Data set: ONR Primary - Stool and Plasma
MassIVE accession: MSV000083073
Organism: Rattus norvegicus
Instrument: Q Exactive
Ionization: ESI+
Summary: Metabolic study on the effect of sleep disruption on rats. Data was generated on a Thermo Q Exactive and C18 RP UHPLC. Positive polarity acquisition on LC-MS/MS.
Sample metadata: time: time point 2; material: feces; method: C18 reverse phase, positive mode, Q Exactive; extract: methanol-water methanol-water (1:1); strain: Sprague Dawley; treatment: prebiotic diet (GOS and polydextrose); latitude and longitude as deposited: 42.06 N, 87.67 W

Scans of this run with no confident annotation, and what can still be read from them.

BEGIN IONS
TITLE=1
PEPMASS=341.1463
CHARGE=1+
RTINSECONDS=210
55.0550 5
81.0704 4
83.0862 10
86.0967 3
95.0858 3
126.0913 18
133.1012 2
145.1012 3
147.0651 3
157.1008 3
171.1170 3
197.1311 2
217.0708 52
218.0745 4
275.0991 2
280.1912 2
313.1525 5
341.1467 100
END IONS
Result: Best ion formula, uncertain: C17H22N2NaO4+. This scan alone may not settle the call. Estimated probability 0.72.
Assigned peaks: 341.1467: C17H22N2NaO4+ precursor | 313.1525: C16H22N2NaO3+ loss of CO | 217.0708: C10H12NNaO3+• | 171.1170: C13H15+ | 157.1008: C12H13+ | 147.0651: C6H11O4+ | 145.1012: C11H13+ | 133.1012: C10H13+ | 126.0913: C7H12NO+ | 95.0858: C7H11+ | 86.0967: C5H12N+ | 83.0862: C6H11+ | 81.0704: C6H9+ | 55.0550: C4H7+

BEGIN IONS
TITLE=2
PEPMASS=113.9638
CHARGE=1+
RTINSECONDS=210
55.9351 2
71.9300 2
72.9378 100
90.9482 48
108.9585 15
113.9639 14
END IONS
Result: Likely iron adduct ion: FeC2H4NO+. Estimated probability 0.97.

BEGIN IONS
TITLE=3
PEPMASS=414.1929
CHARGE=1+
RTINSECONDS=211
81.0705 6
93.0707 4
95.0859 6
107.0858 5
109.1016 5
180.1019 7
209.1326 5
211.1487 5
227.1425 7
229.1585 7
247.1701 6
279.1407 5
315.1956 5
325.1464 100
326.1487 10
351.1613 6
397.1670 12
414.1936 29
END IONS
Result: Precursor loses NH3 to 397.1670. Small ions: 95.0859 C7H11+, 81.0705 C6H9+.

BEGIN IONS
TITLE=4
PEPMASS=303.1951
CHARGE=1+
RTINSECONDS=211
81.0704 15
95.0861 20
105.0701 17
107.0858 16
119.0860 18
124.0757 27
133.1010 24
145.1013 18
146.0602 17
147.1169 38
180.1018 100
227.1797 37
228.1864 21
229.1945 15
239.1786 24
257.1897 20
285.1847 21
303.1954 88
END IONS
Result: Ion formula C19H27O3+; adduct and structure open. Estimated probability 1.00.
Assigned peaks: 303.1954: C19H27O3+ precursor | 285.1847: C19H25O2+ loss of H2O | 257.1897: C18H25O+ loss of CH2O2 | 229.1945: C17H25+ loss of C2H2O3 | 227.1797: C17H23+ loss of C2H4O3 | 147.1169: C11H15+ | 145.1013: C11H13+ | 133.1010: C10H13+ | 119.0860: C9H11+ | 107.0858: C8H11+ | 105.0701: C8H9+ | 95.0861: C7H11+ | 81.0704: C6H9+

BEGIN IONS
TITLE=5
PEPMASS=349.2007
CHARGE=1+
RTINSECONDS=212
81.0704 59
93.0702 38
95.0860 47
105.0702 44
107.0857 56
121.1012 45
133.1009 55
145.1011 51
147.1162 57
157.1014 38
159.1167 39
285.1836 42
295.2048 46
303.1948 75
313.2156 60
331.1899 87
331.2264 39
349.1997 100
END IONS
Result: C20H29O5+; most likely C20H28O5 as [M+H]+. No structure assigned. Estimated probability 0.84.
Assigned peaks: 349.1997: C20H29O5+ precursor | 331.1899: C20H27O4+ loss of H2O | 303.1948: C19H27O3+ loss of CH2O2 | 159.1167: C12H15+ | 157.1014: C12H13+ | 147.1162: C11H15+ | 145.1011: C11H13+ | 133.1009: C10H13+ | 121.1012: C9H13+ | 107.0857: C8H11+ | 105.0702: C8H9+ | 95.0860: C7H11+ | 93.0702: C7H9+ | 81.0704: C6H9+

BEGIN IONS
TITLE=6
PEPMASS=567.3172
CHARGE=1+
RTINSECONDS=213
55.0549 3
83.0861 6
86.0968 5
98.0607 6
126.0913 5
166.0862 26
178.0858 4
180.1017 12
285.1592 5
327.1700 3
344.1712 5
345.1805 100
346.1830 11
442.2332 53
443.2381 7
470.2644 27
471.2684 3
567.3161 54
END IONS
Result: Small ions: 98.0607 C5H8NO+, 86.0968 C5H12N+, 83.0861 C6H11+.

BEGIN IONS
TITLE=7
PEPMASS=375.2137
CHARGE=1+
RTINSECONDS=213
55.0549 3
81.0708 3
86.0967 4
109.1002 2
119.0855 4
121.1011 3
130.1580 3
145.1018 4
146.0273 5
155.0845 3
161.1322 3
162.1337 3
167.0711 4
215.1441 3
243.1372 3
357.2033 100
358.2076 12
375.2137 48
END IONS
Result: Tentatively Prostaglandin E2, CCCCCC(O)C=CC1C(O)CC(=O)C1CC=CCCCC(=O)O or a related isomer (C20H32O5, [M+Na]+). Estimated probability 0.58.
Candidates for C20H32O5 [M+Na]+, with the chance of each: Prostaglandin E2, CCCCCC(O)C=CC1C(O)CC(=O)C1CC=CCCCC(=O)O: 0.37 | PGI2, CCCCCC(O)C=CC1C(O)CC2OC(=CCCCC(=O)O)CC21: 0.27 | Prostaglandin H2, CCCCCC(O)C=CC1C2CC(OO2)C1CC=CCCCC(=O)O: 0.08 | not listed: 0.28
Assigned peaks: 375.2137: C20H32NaO5+ precursor | 357.2033: C20H30NaO4+ loss of H2O

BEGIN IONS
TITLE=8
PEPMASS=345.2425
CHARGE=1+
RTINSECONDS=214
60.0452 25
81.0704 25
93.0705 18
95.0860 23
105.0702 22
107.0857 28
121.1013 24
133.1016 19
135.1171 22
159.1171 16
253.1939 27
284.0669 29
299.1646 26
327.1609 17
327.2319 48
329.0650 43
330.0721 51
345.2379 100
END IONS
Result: Ion formula C22H33O3+; adduct and structure open. Estimated probability 0.99.
Candidates for C22H32O3 [M+H]+, with the chance of each: Metenolone acetate, CC(=O)OC1CCC2C3CCC4CC(=O)C=C(C)C4(C)C3CCC12C: 0.35 | CC1C(=O)OC2CC3C4CCC5CC(=O)CCC5(C)C4CCC3(C)C21: 0.08 | CC12CCC(=O)CC1CCC1C2CCC2(C)C1CCC21CCC(=O)O1: 0.08 | not listed: 0.49
Assigned peaks: 327.2319: C22H31O2+ loss of H2O | 159.1171: C12H15+ | 135.1171: C10H15+ | 133.1016: C10H13+ | 121.1013: C9H13+ | 107.0857: C8H11+ | 105.0702: C8H9+ | 95.0860: C7H11+ | 93.0705: C7H9+ | 81.0704: C6H9+

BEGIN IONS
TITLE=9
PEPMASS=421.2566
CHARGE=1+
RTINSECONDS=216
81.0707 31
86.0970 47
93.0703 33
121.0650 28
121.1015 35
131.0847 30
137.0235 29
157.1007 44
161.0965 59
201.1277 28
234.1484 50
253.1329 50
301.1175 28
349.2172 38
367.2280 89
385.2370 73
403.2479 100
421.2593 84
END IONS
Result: Precursor loses H2O to 403.2479, 2 H2O to 385.2370. Small ions: 121.1015 C9H13+, 121.0650 C8H9O+, 93.0703 C7H9+, 86.0970 C5H12N+.

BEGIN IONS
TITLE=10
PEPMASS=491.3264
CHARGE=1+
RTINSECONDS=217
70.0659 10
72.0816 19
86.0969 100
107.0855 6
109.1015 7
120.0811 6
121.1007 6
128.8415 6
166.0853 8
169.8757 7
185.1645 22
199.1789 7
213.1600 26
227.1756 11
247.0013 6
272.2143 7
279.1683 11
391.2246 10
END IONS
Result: Small ions: 120.0811 C8H10N+, 109.1015 C8H13+, 107.0855 C8H11+, 86.0969 C5H12N+.

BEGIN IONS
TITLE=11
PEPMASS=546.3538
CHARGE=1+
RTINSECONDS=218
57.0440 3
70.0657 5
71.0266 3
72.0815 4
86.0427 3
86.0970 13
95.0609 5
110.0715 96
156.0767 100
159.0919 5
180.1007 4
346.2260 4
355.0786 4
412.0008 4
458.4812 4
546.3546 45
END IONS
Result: Tentatively CC(CCC(=O)O)C1CCC2C3C(O)CC4CC(NC(Cc5cnc[nH]5)C(=O)O)CCC4(C)C3CC(O)C12C (C30H47N3O6, [M+H]+). Class: Carboxylic acids and derivatives. Estimated probability 0.55.
Candidates for C30H47N3O6 [M+H]+, with the chance of each: CC(CCC(=O)O)C1CCC2C3C(O)CC4CC(NC(Cc5cnc[nH]5)C(=O)O)CCC4(C)C3CC(O)C12C: 0.55 | not listed: 0.45
Assigned peaks: 546.3546: C30H48N3O6+ precursor | 159.0919: C10H11N2+ | 156.0767: C6H10N3O2+ | 110.0715: C5H8N3+ | 95.0609: C5H7N2+ | 86.0970: C5H12N+ | 72.0815: C4H10N+ | 70.0657: C4H8N+

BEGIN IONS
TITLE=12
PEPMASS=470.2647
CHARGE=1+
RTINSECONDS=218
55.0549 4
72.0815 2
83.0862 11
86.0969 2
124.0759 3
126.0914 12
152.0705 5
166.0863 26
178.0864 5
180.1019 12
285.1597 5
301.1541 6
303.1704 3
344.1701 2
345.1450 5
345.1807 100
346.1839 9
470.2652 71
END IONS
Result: Best ion formula, uncertain: C26H36N3O5+. Possibly formed in the source. Estimated probability 0.83.
Assigned peaks: 470.2652: C26H36N3O5+ precursor | 345.1807: C19H25N2O4+ | 345.1450: C18H21N2O5+ | 301.1541: C17H21N2O3+ | 285.1597: C17H21N2O2+ | 180.1019: C10H14NO2+ | 178.0864: C10H12NO2+ | 166.0863: C9H12NO2+ | 152.0705: C8H10NO2+ | 126.0914: C7H12NO+ | 83.0862: C6H11+ | 55.0549: C4H7+

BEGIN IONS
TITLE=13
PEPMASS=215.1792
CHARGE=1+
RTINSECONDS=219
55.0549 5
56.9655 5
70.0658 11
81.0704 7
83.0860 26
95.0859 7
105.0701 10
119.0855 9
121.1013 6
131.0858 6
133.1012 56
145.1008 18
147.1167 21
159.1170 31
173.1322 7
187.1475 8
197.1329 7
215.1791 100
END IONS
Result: Precursor loses C2H4 to 187.1475, C3H6 to 173.1322, C4H8 to 159.1170, C5H8 to 147.1167. Small ions: 173.1322 C13H17+, 159.1170 C12H15+, 147.1167 C11H15+, 145.1008 C11H13+, 133.1012 C10H13+, 131.0858 C10H11+, 121.1013 C9H13+, 119.0855 C9H11+, 105.0701 C8H9+, 95.0859 C7H11+, 83.0860 C6H11+, 81.0704 C6H9+.

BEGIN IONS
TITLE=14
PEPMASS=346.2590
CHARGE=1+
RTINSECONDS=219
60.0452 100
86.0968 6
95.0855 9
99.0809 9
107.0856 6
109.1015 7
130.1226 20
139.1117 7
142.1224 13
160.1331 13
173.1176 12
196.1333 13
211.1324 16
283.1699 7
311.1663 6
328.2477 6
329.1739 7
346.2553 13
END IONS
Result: Small ions: 173.1176 C9H17O3+, 160.1331 C8H18NO2+, 142.1224 C8H16NO+, 139.1117 C9H15O+, 130.1226 C7H16NO+, 109.1015 C8H13+, 107.0856 C8H11+, 99.0809 C6H11O+, 95.0855 C7H11+, 86.0968 C5H12N+.

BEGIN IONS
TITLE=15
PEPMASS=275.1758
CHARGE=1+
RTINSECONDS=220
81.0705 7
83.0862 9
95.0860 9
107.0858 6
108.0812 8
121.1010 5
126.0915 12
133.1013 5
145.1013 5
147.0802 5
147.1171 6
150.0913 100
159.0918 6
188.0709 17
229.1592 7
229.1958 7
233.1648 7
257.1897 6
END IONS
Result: Small ions: 159.0918 C10H11N2+, 150.0913 C9H12NO+, 147.1171 C11H15+, 145.1013 C11H13+, 133.1013 C10H13+, 126.0915 C7H12NO+, 121.1010 C9H13+, 108.0812 C7H10N+, 107.0858 C8H11+, 95.0860 C7H11+, 83.0862 C6H11+, 81.0705 C6H9+. Formula candidates: C16H23N2O2+ (score 0.27, explains 92%).

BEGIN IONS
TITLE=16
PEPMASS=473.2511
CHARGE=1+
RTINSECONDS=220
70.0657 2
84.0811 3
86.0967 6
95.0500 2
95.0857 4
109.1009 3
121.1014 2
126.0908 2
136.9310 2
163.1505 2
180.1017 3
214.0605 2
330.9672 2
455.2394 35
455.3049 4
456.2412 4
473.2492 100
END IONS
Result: Small ions: 121.1014 C9H13+, 109.1009 C8H13+, 95.0857 C7H11+, 86.0967 C5H12N+, 84.0811 C5H10N+, 70.0657 C4H8N+.

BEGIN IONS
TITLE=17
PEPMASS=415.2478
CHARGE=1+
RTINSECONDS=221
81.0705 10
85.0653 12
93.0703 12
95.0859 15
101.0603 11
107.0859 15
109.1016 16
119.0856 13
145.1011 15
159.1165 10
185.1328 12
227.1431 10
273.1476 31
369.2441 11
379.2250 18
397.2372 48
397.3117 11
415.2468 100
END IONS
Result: Precursor loses H2O to 397.2372, CH2O2 to 369.2441. Small ions: 159.1165 C12H15+, 145.1011 C11H13+, 119.0856 C9H11+, 109.1016 C8H13+, 107.0859 C8H11+, 101.0603 C5H9O2+, 95.0859 C7H11+, 93.0703 C7H9+, 85.0653 C5H9O+, 81.0705 C6H9+.

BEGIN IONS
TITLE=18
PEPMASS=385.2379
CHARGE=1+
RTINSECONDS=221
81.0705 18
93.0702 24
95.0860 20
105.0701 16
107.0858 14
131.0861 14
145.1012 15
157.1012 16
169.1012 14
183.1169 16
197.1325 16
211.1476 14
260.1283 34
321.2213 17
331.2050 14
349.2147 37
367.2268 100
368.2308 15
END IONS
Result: Small ions: 169.1012 C13H13+, 157.1012 C12H13+, 145.1012 C11H13+, 131.0861 C10H11+, 107.0858 C8H11+, 105.0701 C8H9+, 95.0860 C7H11+, 93.0702 C7H9+, 81.0705 C6H9+.

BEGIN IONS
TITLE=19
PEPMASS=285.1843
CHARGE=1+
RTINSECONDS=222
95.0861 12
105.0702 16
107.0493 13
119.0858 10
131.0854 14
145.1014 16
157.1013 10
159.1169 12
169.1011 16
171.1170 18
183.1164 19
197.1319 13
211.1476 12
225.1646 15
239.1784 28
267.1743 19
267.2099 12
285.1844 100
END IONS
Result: Ion formula C19H25O2+; adduct and structure open. Estimated probability 1.00.
Assigned peaks: 285.1844: C19H25O2+ precursor | 267.1743: C19H23O+ loss of H2O | 225.1646: C17H21+ loss of C2H4O2 | 211.1476: C16H19+ loss of C3H6O2 | 197.1319: C15H17+ loss of C4H8O2 | 183.1164: C14H15+ | 171.1170: C13H15+ | 169.1011: C13H13+ | 159.1169: C12H15+ | 157.1013: C12H13+ | 145.1014: C11H13+ | 131.0854: C10H11+ | 119.0858: C9H11+ | 107.0493: C7H7O+ | 105.0702: C8H9+ | 95.0861: C7H11+

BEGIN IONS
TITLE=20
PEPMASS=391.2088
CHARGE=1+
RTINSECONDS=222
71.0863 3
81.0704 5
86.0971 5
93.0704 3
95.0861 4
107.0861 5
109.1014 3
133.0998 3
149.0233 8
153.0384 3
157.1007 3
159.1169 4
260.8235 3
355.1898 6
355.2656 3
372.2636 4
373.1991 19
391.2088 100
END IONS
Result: Precursor loses H2O to 373.1991. Small ions: 159.1169 C12H15+, 109.1014 C8H13+, 107.0861 C8H11+, 95.0861 C7H11+, 93.0704 C7H9+, 86.0971 C5H12N+, 81.0704 C6H9+.

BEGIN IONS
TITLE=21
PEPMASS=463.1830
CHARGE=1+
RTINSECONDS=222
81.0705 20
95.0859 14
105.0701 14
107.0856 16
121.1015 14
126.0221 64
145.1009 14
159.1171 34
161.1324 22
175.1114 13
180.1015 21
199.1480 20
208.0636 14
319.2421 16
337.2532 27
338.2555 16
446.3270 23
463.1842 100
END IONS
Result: Tentatively Diferuloyl putrescine, COc1cc(C=CC(=O)NCCCCNC(=O)C=Cc2ccc(O)c(OC)c2)ccc1O (C24H28N2O6, [M+Na]+). Class: Cinnamic acids and derivatives. This scan alone may not settle the call. Estimated probability 0.62.
Candidates for C24H28N2O6 [M+Na]+, with the chance of each: Diferuloyl putrescine, COc1cc(C=CC(=O)NCCCCNC(=O)C=Cc2ccc(O)c(OC)c2)ccc1O: 0.62 | COc1ccc(C=CC(=O)NCCCCNC(=O)C=Cc2ccc(OC)c(O)c2)cc1O: 0.04 | not listed: 0.34
Assigned peaks: 463.1842: C24H28N2NaO6+ precursor | 208.0636: C13H8N2O+• | 199.1480: C15H19+ | 180.1015: C10H14NO2+ | 175.1114: C12H15O+ | 161.1324: C12H17+ | 159.1171: C12H15+ | 145.1009: C11H13+ | 121.1015: C9H13+ | 107.0856: C8H11+ | 105.0701: C8H9+ | 95.0859: C7H11+ | 81.0705: C6H9+

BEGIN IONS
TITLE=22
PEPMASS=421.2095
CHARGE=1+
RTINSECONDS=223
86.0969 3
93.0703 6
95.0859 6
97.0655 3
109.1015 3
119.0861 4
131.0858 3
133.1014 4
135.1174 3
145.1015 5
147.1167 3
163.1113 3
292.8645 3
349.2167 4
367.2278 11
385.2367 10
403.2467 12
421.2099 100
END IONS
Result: Best ion formula, uncertain: C23H30N2NaO4+. This scan alone may not settle the call. Estimated probability 0.69.
Candidates for C23H30N2O4 [M+Na]+, with the chance of each: Pholcodine, CN1CCC23c4c5ccc(OCCN6CCOCC6)c4OC2C(O)C=CC3C1C5: 0.14 | not listed: 0.86
Assigned peaks: 421.2099: C23H30N2NaO4+ precursor | 163.1113: C11H15O+ | 147.1167: C11H15+ | 145.1015: C11H13+ | 135.1174: C10H15+ | 133.1014: C10H13+ | 131.0858: C10H11+ | 119.0861: C9H11+ | 109.1015: C8H13+ | 97.0655: C6H9O+ | 95.0859: C7H11+ | 93.0703: C7H9+ | 86.0969: C5H12N+

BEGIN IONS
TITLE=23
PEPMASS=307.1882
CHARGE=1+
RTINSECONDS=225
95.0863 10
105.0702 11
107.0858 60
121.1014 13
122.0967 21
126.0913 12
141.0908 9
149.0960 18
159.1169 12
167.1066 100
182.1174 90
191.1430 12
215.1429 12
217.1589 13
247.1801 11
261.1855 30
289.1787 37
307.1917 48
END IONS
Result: Best ion formula, uncertain: C18H27O4+. Estimated probability 0.80.
Assigned peaks: 307.1917: C18H27O4+ precursor | 261.1855: C17H25O2+ loss of CH2O2 | 217.1589: C15H21O+ loss of C3H6O3 | 215.1429: C15H19O+ loss of C3H8O3 | 191.1430: C13H19O+ | 167.1066: C10H15O2+ | 159.1169: C12H15+ | 149.0960: C10H13O+ | 141.0908: C8H13O2+ | 121.1014: C9H13+ | 107.0858: C8H11+ | 105.0702: C8H9+ | 95.0863: C7H11+

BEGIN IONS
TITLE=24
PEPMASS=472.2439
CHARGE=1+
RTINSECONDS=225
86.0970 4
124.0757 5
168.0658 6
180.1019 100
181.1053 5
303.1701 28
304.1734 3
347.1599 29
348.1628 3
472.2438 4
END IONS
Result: Small ions: 168.0658 C8H10NO3+, 124.0757 C7H10NO+. Formula candidates: C25H34N3O6+ (score 0.50, explains 85%).

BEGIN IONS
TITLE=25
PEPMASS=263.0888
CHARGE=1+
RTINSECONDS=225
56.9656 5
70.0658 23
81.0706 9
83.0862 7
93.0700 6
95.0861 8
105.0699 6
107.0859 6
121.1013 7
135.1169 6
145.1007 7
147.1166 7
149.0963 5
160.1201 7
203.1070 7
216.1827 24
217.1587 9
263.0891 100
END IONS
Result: Small ions: 149.0963 C10H13O+, 135.1169 C10H15+, 121.1013 C9H13+, 107.0859 C8H11+, 105.0699 C8H9+, 95.0861 C7H11+, 93.0700 C7H9+, 83.0862 C6H11+, 70.0658 C4H8N+.
